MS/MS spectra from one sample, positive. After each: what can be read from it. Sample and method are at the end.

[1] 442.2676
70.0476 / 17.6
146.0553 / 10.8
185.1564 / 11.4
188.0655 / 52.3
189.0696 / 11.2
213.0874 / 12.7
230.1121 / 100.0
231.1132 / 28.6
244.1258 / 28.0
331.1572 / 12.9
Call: Ion C20H36N5O6+, likely [M+H]+ of C20H35N5O6; structure open. A better scan would help confirm this. It comes off at 1.8 min.
Ranked candidates for C20H35N5O6 [M+H]+: CCC(C)C(N)C(=O)NC(C(=O)N1CCCC1C(=O)NC(CC(N)=O)C(=O)O)C(C)C (in silico), p=0.08 | CC(C)CC(N)C(=O)NC(C(=O)N1CCCC1C(=O)NC(CC(N)=O)C(=O)O)C(C)C (in silico), p=0.04 | other, p=0.88
Peaks: 146.0553: C4H8N3O3+ | 188.0655: C6H10N3O4+ | 213.0874: C9H13N2O4+ | 244.1258: C5H18N5O6+ | 331.1572: C13H23N4O6+

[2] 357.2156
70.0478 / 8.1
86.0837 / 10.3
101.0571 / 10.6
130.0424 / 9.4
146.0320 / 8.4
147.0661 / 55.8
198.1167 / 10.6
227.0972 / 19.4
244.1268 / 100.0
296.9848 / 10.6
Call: Ion C16H29N4O5+, likely [M+H]+ of C16H28N4O5; structure open. A better scan would help confirm this. It comes off at 1.6 min.
Ranked candidates for C16H28N4O5 [M+H]+: Ile-Pro-Gln, CCC(C)C(N)C(=O)N1CCCC1C(=O)NC(CCC(N)=O)C(=O)O, p=0.10 | Leu-Pro-Gln, CC(C)CC(N)C(=O)N1CCCC1C(=O)NC(CCC(N)=O)C(=O)O, p=0.07 | other, p=0.83
Peaks: 244.1268: C10H18N3O4+

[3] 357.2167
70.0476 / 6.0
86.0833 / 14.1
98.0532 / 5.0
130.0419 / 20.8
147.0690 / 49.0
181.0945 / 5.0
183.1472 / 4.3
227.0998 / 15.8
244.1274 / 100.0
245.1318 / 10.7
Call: Ion C16H29N4O5+, likely [M+H]+ of C16H28N4O5; structure open. A better scan would help confirm this. It comes off at 1.7 min.
Ranked candidates for C16H28N4O5 [M+H]+: Ile-Pro-Gln, CCC(C)C(N)C(=O)N1CCCC1C(=O)NC(CCC(N)=O)C(=O)O, p=0.10 | Leu-Pro-Gln, CC(C)CC(N)C(=O)N1CCCC1C(=O)NC(CCC(N)=O)C(=O)O, p=0.07 | other, p=0.83
Peaks: 183.1472: C10H19N2O+ | 244.1274: C10H18N3O4+

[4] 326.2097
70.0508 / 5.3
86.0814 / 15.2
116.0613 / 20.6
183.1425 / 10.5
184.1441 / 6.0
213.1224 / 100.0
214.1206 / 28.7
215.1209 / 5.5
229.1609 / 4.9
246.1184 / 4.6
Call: Ion formula probably C16H28N3O4+. A better scan would help confirm this. It comes off at 1.8 min.
Ranked candidates for C16H27N3O4 [M+H]+: Ile-Pro-Pro, CCC(C)C(N)C(=O)N1CCCC1C(=O)N1CCCC1C(=O)O, p=0.22 | Leu-Pro-Pro, CC(C)CC(N)C(=O)N1CCCC1C(=O)N1CCCC1C(=O)O, p=0.22 | other, p=0.56
Peaks: 184.1441: C9H18N3O+ | 213.1224: C10H17N2O3+

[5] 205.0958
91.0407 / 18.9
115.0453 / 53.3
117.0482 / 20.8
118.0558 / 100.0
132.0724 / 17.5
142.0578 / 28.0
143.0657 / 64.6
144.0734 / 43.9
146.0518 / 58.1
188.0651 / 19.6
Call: Ion formula probably C11H13N2O2+. A better scan would help confirm this. Much of the strong signal is not assigned to this ion. It comes off at 1.8 min.

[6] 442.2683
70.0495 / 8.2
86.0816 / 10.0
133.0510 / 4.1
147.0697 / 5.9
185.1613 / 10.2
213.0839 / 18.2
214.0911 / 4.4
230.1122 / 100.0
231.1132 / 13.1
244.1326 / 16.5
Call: Ion C20H36N5O6+, likely [M+H]+ of C20H35N5O6; structure open. It comes off at 1.8 min.
Ranked candidates for C20H35N5O6 [M+H]+: CCC(C)C(N)C(=O)NC(C(=O)N1CCCC1C(=O)NC(CC(N)=O)C(=O)O)C(C)C (in silico), p=0.10 | CC(C)CC(N)C(=O)NC(C(=O)N1CCCC1C(=O)NC(CC(N)=O)C(=O)O)C(C)C (in silico), p=0.05 | other, p=0.85
Peaks: 213.0839: C4H13N4O6+

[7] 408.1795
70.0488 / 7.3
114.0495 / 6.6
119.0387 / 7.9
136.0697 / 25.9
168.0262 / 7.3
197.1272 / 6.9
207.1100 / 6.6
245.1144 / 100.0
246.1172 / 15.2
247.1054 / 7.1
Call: Tentatively Tyr-Pro-Glu, NC(Cc1ccc(O)cc1)C(=O)N1CCCC1C(=O)NC(CCC(=O)O)C(=O)O or a related isomer (C19H25N3O7, [M+H]+). A better scan would help confirm this. It comes off at 1.8 min.
Ranked candidates for C19H25N3O7 [M+H]+: Tyr-Pro-Glu, NC(Cc1ccc(O)cc1)C(=O)N1CCCC1C(=O)NC(CCC(=O)O)C(=O)O, p=0.55 | other, p=0.45
Peaks: 197.1272: C10H17N2O2+

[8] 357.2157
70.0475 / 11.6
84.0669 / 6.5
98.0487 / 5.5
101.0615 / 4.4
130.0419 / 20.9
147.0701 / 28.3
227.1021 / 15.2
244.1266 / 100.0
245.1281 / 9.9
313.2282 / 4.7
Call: Ion C16H29N4O5+, likely [M+H]+ of C16H28N4O5; structure open. A better scan would help confirm this. It comes off at 1.7 min.
Ranked candidates for C16H28N4O5 [M+H]+: Ile-Pro-Gln, CCC(C)C(N)C(=O)N1CCCC1C(=O)NC(CCC(N)=O)C(=O)O, p=0.10 | Leu-Pro-Gln, CC(C)CC(N)C(=O)N1CCCC1C(=O)NC(CCC(N)=O)C(=O)O, p=0.07 | other, p=0.83
Peaks: 101.0615: C5H9O2+ | 227.1021: C10H15N2O4+ | 244.1266: C10H18N3O4+

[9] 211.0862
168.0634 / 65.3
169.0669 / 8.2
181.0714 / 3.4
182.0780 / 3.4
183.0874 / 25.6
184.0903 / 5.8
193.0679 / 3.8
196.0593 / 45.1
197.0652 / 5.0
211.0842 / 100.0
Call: Ion formula probably C13H11N2O+. A better scan would help confirm this. It comes off at 1.8 min.

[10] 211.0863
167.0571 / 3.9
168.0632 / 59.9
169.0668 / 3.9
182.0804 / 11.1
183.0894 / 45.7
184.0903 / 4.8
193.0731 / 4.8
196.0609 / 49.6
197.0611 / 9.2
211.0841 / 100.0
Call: Ion formula probably C13H11N2O+. A better scan would help confirm this. It comes off at 1.8 min.
Ranked candidates for C13H10N2O [M+H]+: Pyocyanin, C[n+]1c2ccccc2nc2c([O-])cccc21, p=0.17 | other, p=0.83
Peaks: 183.0894: C12H11N2+ (CO lost) | 211.0841: precursor

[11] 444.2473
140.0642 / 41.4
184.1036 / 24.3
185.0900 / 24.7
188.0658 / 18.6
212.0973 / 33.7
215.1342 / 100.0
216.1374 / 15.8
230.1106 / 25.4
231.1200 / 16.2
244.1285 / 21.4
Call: Ion C19H34N5O7+, likely [M+H]+ of C19H33N5O7; structure open. A better scan would help confirm this. It comes off at 1.7 min.
Peaks: 188.0658: C6H10N3O4+ | 231.1200: C11H19O5+ | 244.1285: C10H18N3O4+

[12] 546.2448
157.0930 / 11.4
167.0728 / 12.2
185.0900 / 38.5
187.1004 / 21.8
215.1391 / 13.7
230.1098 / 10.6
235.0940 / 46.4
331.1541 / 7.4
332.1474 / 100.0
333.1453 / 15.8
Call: Ion C22H36N5O11+, likely [M+H]+ of C22H35N5O11; structure open. Likely class: Polypeptides. A better scan would help confirm this. It comes off at 1.8 min.
Ranked candidates for C22H35N5O11 [M+H]+: CC(C)C(NC(=O)C(N)CC(=O)O)C(=O)N1CCCC1C(=O)NC(CO)C(=O)NC(CCC(=O)O)C(=O)O (in silico), p=0.09 | CC(C)C(N)C(=O)NC(CC(=O)O)C(=O)N1CCCC1C(=O)NC(CO)C(=O)NC(CCC(=O)O)C(=O)O (in silico), p=0.03 | other, p=0.88
Peaks: 215.1391: C10H19N2O3+ | 331.1541: C19H23O5+ | 333.1453: C17H21N2O5+

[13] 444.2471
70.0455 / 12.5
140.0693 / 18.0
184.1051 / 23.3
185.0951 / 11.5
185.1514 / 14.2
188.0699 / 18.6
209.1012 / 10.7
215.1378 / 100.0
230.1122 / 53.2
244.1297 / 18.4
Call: Ion C19H34N5O7+, likely [M+H]+ of C19H33N5O7; structure open. A better scan would help confirm this. It comes off at 1.7 min.
Peaks: 185.0951: C13H13O+ | 188.0699: C11H10NO2+ | 215.1378: C10H19N2O3+ | 230.1122: C9H16N3O4+ | 244.1297: C10H18N3O4+

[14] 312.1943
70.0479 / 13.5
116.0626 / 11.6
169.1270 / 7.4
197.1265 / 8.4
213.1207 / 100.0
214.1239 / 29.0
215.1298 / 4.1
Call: Ion formula probably C15H26N3O4+. A better scan would help confirm this. Much of the strong signal is not assigned to this ion. It comes off at 1.9 min.

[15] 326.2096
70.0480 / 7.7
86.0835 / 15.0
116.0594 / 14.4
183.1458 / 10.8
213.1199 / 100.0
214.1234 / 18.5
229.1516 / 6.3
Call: Ion formula probably C16H28N3O4+. A better scan would help confirm this. Much of the strong signal is not assigned to this ion. It comes off at 1.8 min.

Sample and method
Sample origin: Pseudomonas aeruginosa
Mass spectrometer: microTOF LC
Preparation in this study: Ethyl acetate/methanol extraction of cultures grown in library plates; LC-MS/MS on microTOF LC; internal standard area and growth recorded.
Strain: PA14
Genotype: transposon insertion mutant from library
Extract: ethyl acetate/methanol
Title: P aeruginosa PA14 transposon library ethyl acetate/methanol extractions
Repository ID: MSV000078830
